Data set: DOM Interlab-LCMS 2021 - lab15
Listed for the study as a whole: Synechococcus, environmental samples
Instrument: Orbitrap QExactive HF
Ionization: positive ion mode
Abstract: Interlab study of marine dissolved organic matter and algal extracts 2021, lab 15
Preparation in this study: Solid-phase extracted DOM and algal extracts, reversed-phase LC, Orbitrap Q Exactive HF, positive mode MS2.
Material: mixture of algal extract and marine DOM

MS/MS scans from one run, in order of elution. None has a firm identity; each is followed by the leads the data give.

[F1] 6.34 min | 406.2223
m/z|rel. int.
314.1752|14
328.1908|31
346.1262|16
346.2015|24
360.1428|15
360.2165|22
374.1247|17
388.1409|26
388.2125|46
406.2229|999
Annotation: C22H32NO6+; most likely C22H31NO6 as [M+H]+. No structure assigned.

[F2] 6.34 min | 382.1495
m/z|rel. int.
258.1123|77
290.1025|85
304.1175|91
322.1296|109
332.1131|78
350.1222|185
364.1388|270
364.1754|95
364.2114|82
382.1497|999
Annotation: Ion formula probably C18H24NO8+. Another ion of the same compound would help confirm this. Estimated probability 0.72.
Assigned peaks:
- 382.1497 C18H24NO8+ precursor
- 332.1131 C17H18NO6+ loss of CH6O2
- 322.1296 C16H20NO6+ loss of C2H4O2
- 290.1025 C15H16NO5+ loss of C3H8O3
- 258.1123 C15H16NO3+ loss of C3H8O5

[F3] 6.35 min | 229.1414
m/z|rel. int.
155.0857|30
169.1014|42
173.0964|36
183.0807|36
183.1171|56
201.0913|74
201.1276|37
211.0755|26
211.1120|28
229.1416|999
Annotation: No annotation.

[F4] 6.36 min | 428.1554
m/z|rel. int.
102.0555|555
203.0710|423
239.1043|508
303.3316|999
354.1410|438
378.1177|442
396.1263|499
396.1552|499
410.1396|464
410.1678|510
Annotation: Fragments with one fitting formula: 102.0555 C4H8NO2+.

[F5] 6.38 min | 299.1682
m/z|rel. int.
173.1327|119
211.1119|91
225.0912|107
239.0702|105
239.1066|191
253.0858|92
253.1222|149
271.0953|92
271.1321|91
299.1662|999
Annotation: Unassigned.

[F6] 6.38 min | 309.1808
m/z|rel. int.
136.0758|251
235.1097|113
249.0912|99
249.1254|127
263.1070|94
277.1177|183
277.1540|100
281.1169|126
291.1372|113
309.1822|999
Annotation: Ion formula probably C16H25N2O4+. This spectrum alone may not be enough to confirm it.

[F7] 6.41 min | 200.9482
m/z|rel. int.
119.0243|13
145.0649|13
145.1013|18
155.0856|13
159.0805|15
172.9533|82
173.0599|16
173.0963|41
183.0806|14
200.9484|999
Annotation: Losses from the precursor: CO to 172.9533.

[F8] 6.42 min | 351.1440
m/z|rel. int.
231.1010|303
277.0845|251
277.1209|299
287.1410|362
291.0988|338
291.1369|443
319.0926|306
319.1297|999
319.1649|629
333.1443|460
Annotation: Composition C18H23O7+; not identified further. This scan alone may not settle the call.

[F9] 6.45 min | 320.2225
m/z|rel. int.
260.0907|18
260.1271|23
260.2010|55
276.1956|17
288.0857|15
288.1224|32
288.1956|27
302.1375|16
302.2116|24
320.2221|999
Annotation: Ion formula probably C19H30NO3+.

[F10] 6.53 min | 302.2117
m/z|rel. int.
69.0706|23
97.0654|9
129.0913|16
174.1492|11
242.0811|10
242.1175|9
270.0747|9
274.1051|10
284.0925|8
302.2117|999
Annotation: Ion formula probably C19H28NO2+. Another ion of the same compound would help confirm this.

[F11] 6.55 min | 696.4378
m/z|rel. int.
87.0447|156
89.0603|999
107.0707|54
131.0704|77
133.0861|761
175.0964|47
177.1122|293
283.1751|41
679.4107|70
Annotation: Likely HO-PEG15-OH, OCCOCCOCCOCCOCCOCCOCCOCCOCCOCCOCCOCCOCCOCCOCCO (C30H62O16, [M+NH4]+). Estimated probability 0.87.
Assigned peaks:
- 283.1751 C12H27O7+ (*OCCOCCOCCOCCOCCOCCO)
- 177.1122 C8H17O4+ (*CCOCCOCCOCCO)
- 175.0964 C8H15O4+
- 133.0861 C6H13O3+ (*CCOCCOCCO)
- 131.0704 C6H11O3+
- 107.0707 C4H11O3+ (*OCCOCCO)
- 89.0603 C4H9O2+ (*CCOCCO)
- 87.0447 C4H7O2+
Structure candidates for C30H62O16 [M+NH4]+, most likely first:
- HO-PEG15-OH, OCCOCCOCCOCCOCCOCCOCCOCCOCCOCCOCCOCCOCCOCCOCCO: 0.87
- other: 0.13

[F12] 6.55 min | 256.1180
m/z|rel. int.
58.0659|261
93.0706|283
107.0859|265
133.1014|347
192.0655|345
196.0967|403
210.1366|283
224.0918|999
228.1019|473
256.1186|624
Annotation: Losses from the precursor: CH4O to 224.0918, C2H4O2 to 196.0967. Fragments with one fitting formula: 107.0859 C8H11+, 93.0706 C7H9+.

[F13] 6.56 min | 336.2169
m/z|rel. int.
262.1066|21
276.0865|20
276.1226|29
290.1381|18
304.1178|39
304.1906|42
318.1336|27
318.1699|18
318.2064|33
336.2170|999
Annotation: Ion formula probably C19H30NO4+. This scan alone may not settle the call.

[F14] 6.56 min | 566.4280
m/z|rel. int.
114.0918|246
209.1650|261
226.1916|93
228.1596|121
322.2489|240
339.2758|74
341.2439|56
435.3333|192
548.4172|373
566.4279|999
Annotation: Tentatively O=C1CCCCCNC(=O)CCCCCNC(=O)CCCCCNC(=O)CCCCCNC(=O)CCCCCN1 (C30H55N5O5, [M+H]+). Estimated probability 0.58.
Assigned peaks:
- 566.4279 C30H56N5O5+ precursor
- 548.4172 C30H54N5O4+ loss of H2O
- 435.3333 C24H43N4O3+ loss of C6H13NO2
- 341.2439 C18H33N2O4+
- 339.2758 C18H35N4O2+
- 322.2489 C18H32N3O2+
- 228.1596 C12H22NO3+
- 226.1916 C12H24N3O+
- 209.1650 C12H21N2O+
- 114.0918 C6H12NO+
Structure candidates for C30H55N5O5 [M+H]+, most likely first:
- O=C1CCCCCNC(=O)CCCCCNC(=O)CCCCCNC(=O)CCCCCNC(=O)CCCCCN1: 0.58
- other: 0.42

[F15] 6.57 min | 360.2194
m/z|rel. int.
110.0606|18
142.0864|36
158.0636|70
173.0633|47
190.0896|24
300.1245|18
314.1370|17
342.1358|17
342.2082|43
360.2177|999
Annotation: Fragments with one fitting formula: 142.0864 C7H12NO2+, 110.0606 C6H8NO+.

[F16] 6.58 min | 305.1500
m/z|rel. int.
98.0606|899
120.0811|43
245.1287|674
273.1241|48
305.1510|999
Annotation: C16H21N2O4+; most likely C16H20N2O4 as [M+H]+. No structure assigned. Class: Carboxylic acids and derivatives. Estimated probability 0.76.
Assigned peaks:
- 305.1510 C16H21N2O4+ precursor
- 273.1241 C15H17N2O3+ loss of CH4O
- 245.1287 C14H17N2O2+ loss of C2H4O2
- 120.0811 C8H10N+ loss of C8H11NO4
- 98.0606 C5H8NO+
Structure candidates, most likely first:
- CNC(CCC(=O)O)C(=O)NC(Cc1ccccc1)C(=O)OC as [M+H-H2O]+: 0.08
- COC(=O)C(Cc1ccccc1)NC(=O)C1CCC(=O)N1C as [M+H]+ (in silico): 0.03
- other: 0.89

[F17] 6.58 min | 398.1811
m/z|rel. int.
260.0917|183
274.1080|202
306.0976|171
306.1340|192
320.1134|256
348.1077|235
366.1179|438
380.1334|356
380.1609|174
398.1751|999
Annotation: No confident match or formula.

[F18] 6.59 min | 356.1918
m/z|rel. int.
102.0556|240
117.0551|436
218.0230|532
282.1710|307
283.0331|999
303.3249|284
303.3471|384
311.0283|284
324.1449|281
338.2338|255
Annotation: Fragments with one fitting formula: 117.0551 C5H9O3+, 102.0556 C4H8NO2+.

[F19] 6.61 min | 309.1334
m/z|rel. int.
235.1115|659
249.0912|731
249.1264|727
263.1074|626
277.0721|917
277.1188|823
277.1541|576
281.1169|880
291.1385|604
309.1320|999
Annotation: Composition C16H21O6+; not identified further. Another ion of the same compound would help confirm this.

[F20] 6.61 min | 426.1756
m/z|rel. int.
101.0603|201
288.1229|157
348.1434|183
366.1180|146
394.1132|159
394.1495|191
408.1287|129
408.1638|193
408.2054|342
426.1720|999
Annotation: Losses from the precursor: CH4O to 394.1495. Fragments with one fitting formula: 101.0603 C5H9O2+.

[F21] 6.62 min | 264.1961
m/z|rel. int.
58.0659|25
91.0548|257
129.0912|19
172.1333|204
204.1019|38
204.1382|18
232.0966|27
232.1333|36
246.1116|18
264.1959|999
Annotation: Ion formula probably C16H26NO2+. Estimated probability 0.81.
Assigned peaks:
- 264.1959 C16H26NO2+ precursor
- 204.1382 C13H18NO+ loss of C3H8O
- 172.1333 C9H18NO2+ loss of C7H8
- 129.0912 C7H13O2+ loss of C9H13N
- 91.0548 C7H7+ loss of C9H19NO2
- 58.0659 C3H8N+

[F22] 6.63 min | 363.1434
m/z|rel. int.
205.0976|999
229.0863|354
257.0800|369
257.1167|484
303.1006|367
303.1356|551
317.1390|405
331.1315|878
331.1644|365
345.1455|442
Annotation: C19H23O7+; most likely C19H22O7 as [M+H]+. No structure assigned.

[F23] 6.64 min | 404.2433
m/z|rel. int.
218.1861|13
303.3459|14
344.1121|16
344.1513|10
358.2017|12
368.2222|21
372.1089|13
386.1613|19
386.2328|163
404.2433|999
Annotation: C23H34NO5+; most likely C23H33NO5 as [M+H]+. No structure assigned. Estimated probability 0.89.
Assigned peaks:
- 404.2433 C23H34NO5+ precursor
- 386.2328 C23H32NO4+ loss of H2O
- 368.2222 C23H30NO3+ loss of 2 H2O
- 358.2017 C21H28NO4+ loss of C2H6O

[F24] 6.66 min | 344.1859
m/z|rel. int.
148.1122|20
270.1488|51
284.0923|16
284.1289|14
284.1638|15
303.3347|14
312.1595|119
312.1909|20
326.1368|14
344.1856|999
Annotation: Ion formula probably C20H26NO4+. Estimated probability 0.84.
Assigned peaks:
- 344.1856 C20H26NO4+ precursor
- 312.1595 C19H22NO3+ loss of CH4O
- 284.1289 C17H18NO3+ loss of C3H8O
- 270.1488 C17H20NO2+ loss of C3H6O2
- 148.1122 C10H14N+ loss of C10H12O4

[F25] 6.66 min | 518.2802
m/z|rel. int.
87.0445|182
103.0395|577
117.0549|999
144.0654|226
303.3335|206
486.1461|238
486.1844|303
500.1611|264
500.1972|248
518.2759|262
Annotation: Ion formula probably C21H44NO13+. This scan alone may not settle the call. Estimated probability 0.87.
Assigned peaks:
- 117.0549 C5H9O3+
- 103.0395 C4H7O3+
- 87.0445 C4H7O2+

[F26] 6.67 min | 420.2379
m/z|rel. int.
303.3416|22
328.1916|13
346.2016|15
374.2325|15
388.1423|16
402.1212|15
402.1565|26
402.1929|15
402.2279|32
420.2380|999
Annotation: C23H34NO6+; most likely C23H33NO6 as [M+H]+. No structure assigned.

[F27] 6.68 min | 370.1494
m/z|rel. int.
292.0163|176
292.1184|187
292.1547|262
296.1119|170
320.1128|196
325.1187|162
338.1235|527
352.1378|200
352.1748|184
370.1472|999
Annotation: Ion formula probably C17H24NO8+. Estimated probability 0.77.
Assigned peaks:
- 370.1472 C17H24NO8+ precursor
- 338.1235 C16H20NO7+ loss of CH4O
- 320.1128 C16H18NO6+ loss of CH6O2
- 292.1547 C16H22NO4+ loss of CH2O4
- 292.1184 C15H18NO5+ loss of C2H6O3

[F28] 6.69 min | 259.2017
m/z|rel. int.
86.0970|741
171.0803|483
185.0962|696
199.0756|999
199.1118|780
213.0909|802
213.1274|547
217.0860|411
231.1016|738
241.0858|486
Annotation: Ion formula probably C13H27N2O3+. This spectrum alone may not be enough to confirm it.

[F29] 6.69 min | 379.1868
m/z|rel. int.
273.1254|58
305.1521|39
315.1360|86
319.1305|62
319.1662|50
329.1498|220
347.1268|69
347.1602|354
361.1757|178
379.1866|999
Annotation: Ion formula probably C19H27N2O6+. Estimated probability 0.51.
Assigned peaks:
- 379.1866 C19H27N2O6+ precursor
- 347.1602 C18H23N2O5+ loss of CH4O
- 329.1498 C18H21N2O4+ loss of CH6O2
- 319.1662 C17H23N2O4+ loss of C2H4O2
- 319.1305 C16H19N2O5+ loss of C3H8O

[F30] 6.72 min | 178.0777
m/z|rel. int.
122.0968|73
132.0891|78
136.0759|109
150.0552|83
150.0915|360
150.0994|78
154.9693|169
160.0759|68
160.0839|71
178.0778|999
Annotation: No annotation.

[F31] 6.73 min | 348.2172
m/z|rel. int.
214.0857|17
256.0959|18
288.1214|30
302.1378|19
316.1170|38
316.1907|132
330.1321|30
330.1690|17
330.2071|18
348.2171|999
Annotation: Ion formula probably C20H30NO4+.

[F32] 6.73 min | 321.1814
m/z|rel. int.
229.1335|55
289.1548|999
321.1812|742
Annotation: Reads as metal adduct ion. Estimated probability 0.55.

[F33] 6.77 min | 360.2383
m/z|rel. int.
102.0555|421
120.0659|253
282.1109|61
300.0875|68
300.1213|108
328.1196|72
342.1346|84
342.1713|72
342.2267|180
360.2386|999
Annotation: C18H34NO6+; most likely C18H33NO6 as [M+H]+. No structure assigned.

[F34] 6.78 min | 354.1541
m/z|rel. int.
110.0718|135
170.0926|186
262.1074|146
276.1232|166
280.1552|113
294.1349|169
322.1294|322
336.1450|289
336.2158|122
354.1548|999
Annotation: C17H24NO7+; most likely C17H23NO7 as [M+H]+. No structure assigned. This scan alone may not settle the call. Estimated probability 0.75.
Assigned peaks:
- 354.1548 C17H24NO7+ precursor
- 336.1450 C17H22NO6+ loss of H2O
- 322.1294 C16H20NO6+ loss of CH4O
- 294.1349 C15H20NO5+ loss of C2H4O2
- 280.1552 C15H22NO4+ loss of C2H2O3
- 276.1232 C15H18NO4+ loss of C2H6O3
- 262.1074 C14H16NO4+ loss of C3H8O3
